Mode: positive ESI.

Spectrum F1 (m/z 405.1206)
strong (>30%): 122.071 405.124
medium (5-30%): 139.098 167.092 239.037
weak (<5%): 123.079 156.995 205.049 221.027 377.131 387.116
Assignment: Candidate ion formulas, none certain: C18H21N4O5S+ 0.71. The first would be C18H20N4O5S as [M+H]+. Under C18H21N4O5S+: main product ions: 221.027 C11H9O3S+, 167.092 C7H11N4O+, 156.995 C6H5O3S+, 139.098 C6H11N4+, 122.071 C6H8N3+. RT 70 s.

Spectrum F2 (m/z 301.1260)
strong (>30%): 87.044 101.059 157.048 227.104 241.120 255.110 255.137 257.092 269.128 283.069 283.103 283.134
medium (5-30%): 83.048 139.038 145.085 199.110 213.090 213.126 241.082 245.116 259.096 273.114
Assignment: Low-mass fragments fit 145.085 C7H13O3+, 139.038 C7H7O3+, 101.059 C5H9O2+, 87.044 C4H7O2+, 83.048 C5H7O+. RT 297 s.

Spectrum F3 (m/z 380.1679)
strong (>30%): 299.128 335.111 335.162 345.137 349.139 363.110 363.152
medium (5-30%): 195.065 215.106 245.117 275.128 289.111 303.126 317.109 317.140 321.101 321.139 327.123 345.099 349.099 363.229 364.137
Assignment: Best ion formula, uncertain: C19H26NO7+. RT 303 s.

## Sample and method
Source given for the study: environmental samples
Acquired on: LTQ Orbitrap Elite
Extract: solid phase extraction, PPL 200 mg
Material: bulk seawater dissolved organic matter
Study: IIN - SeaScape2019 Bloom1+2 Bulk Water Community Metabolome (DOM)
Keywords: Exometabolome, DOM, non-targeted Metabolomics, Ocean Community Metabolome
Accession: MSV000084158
